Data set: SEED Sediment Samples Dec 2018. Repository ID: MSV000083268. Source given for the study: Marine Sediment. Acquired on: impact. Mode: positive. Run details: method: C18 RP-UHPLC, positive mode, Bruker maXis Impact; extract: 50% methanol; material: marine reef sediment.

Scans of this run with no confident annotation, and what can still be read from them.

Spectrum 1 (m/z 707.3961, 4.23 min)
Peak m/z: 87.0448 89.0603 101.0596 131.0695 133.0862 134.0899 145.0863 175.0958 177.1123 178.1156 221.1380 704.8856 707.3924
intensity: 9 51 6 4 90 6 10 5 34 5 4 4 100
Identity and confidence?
Low-mass fragments fit 145.0863 C7H13O3+, 133.0862 C6H13O3+, 101.0596 C5H9O2+. Commonly read as 133.0862 (polyethylene glycol unit), though other structures fit.

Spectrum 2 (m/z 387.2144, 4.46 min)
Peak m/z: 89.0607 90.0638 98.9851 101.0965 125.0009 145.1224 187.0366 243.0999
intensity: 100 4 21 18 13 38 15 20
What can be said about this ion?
Composition C16H36O8P+; not identified further. Another ion of the same compound would help confirm this.

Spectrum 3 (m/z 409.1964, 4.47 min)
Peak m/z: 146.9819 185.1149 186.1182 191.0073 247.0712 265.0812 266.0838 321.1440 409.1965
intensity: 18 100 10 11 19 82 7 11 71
annotation: [C2H5NaO4P+] [C8H18NaO3+] - [C4H9NaO5P+] [C8H17NaO5P+] [C8H19NaO6P+] - [C12H27NaO6P+] [C16H35NaO8P+ (precursor)]
What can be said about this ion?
[M+Na]+ of C16H35O8P; best candidate, uncertain: bis[2-(2-butoxyethoxy)ethyl] hydrogen phosphate, CCCCOCCOCCOP(=O)(O)OCCOCCOCCCC. Likely class: Organic phosphoric acids and derivatives.
Structure candidates for C16H35O8P [M+Na]+, most likely first: bis[2-(2-butoxyethoxy)ethyl] hydrogen phosphate, CCCCOCCOCCOP(=O)(O)OCCOCCOCCCC: 0.69; not listed: 0.31

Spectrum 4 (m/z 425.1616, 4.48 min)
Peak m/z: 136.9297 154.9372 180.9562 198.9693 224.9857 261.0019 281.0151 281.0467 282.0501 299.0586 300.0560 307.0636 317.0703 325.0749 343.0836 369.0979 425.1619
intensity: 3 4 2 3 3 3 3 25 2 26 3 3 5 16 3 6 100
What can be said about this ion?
Likely metal adduct ion.

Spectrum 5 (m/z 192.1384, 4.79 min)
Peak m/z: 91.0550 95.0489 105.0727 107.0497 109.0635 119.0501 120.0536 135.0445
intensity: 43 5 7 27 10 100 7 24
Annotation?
Composition C12H18NO+; not identified further. This scan alone may not settle the call.

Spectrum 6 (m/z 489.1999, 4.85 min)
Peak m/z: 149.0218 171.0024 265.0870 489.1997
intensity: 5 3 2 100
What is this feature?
Composition C26H30N2NaO6+; not identified further. Another ion of the same compound would help confirm this.

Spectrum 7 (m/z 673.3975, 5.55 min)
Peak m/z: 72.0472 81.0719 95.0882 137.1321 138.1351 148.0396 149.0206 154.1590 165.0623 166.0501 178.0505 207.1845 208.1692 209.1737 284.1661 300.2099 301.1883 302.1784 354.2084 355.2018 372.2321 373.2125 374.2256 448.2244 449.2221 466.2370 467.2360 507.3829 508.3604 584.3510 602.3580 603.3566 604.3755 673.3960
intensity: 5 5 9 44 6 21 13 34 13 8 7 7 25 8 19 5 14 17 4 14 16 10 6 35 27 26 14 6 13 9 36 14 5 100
annotation: - - - [C10H17+] - [C8H6NO2+] - [C10H20N+] - [C8H8NO3+] [C9H8NO3+] [C13H23N2+] [C13H22NO+] - - - - [C21H22N2+•] - [C21H27N2O3+] [C26H30NO+] [C21H29N2O4+] - [C28H32O5+•] - [C31H32NO3+] - - - - [C36H48N3O5+] [C37H49NO6+•] - [C39H53N4O6+ (precursor)]
Which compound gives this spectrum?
Best ion formula, uncertain: C39H53N4O6+.

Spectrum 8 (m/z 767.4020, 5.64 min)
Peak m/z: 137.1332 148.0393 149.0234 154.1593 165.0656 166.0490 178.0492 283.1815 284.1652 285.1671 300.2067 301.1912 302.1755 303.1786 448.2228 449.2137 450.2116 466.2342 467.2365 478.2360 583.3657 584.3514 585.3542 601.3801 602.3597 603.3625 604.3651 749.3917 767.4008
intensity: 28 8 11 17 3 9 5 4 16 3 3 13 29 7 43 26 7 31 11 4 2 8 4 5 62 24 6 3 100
annotation: [C10H17+] [C8H6NO2+] [C8H5O3+] [C10H20N+] [C8H9N2O2+] [C8H8NO3+] [C9H8NO3+] - [C18H22NO2+] - [C18H26N3O+] [C18H25N2O2+] [C18H24NO3+] - [C26H30N3O4+] [C22H31N3O7+•] [C23H32NO8+] - - [C32H32NO3+] - [C41H46NO2+] - [C41H49N2O2+] - - - [C44H53N4O7+] [C44H55N4O8+ (precursor)]
Best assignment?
Ion C44H55N4O8+, likely [M+H]+ of C44H54N4O8; structure open.

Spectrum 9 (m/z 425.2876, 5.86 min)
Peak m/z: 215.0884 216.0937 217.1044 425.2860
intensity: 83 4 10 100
annotation: [C8H16NaO5+] - [C8H18NaO5+] [C22H42NaO6+ (precursor)]
What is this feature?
Ion C22H42NaO6+, likely [M+Na]+ of C22H42O6; structure open.

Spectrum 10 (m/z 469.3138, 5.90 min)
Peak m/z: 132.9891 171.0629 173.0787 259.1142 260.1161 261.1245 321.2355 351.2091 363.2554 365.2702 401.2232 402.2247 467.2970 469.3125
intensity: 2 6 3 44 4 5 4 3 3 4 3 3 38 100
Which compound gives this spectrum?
Candidate ion formulas, none certain: C24H46NaO7+ (score 0.27, explains 56%).

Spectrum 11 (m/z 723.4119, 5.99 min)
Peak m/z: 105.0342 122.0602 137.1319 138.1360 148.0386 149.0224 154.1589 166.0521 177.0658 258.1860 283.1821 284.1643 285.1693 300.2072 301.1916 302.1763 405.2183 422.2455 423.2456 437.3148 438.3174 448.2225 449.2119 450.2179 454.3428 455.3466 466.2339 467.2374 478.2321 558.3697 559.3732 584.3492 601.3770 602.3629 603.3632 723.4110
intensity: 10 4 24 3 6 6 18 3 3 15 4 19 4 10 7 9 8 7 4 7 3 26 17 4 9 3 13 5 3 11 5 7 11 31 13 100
annotation: [C7H5O+] [C7H8NO+] [C10H17+] - [C8H6NO2+] [C8H5O3+] [C10H20N+] - [C9H9N2O2+] - - [C18H22NO2+] - [C18H26N3O+] [C18H25N2O2+] [C21H22N2+•] [C25H29N2O3+] - - [C28H41N2O2+] - [C26H30N3O4+] [C31H29O3+] - [C28H44N3O2+] - [C26H32N3O5+] - [C27H32N3O5+] - - - [C41H49N2O2+] [C41H48NO3+] - [C43H55N4O6+ (precursor)]
Identity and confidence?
Ion C43H55N4O6+, likely [M+H]+ of C43H54N4O6; structure open.

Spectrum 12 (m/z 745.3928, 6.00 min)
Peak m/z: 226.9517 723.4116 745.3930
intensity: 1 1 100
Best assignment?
Best ion formula, uncertain: C43H54N4NaO6+. Another ion of the same compound would help confirm this.

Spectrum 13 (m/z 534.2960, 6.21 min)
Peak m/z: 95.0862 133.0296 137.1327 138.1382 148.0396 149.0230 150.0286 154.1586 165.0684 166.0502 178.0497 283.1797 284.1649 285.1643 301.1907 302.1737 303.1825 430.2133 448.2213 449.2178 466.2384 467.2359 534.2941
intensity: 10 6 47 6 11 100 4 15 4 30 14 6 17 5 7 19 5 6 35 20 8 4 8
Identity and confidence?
Candidate ion formulas, none certain: C31H40N3O5+ (score 0.31, explains 87%). Low-mass fragments fit 154.1586 C10H20N+, 137.1327 C10H17+.

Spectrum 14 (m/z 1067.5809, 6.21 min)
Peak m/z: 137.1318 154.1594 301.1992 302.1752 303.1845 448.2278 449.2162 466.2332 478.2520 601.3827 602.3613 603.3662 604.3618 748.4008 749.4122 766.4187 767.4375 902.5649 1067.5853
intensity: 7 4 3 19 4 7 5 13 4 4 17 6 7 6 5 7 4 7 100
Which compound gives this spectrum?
Low-mass fragments fit 154.1594 C10H20N+, 137.1318 C10H17+.

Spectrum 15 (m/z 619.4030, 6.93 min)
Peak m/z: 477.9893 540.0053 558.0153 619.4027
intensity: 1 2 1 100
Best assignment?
Best ion formula, uncertain: C30H60NaO11+. This scan alone may not settle the call.

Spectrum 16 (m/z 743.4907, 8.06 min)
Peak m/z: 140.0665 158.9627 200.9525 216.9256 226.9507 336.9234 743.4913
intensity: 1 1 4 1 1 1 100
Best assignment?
Best ion formula, uncertain: C38H72NaO12+. Another ion of the same compound would help confirm this.
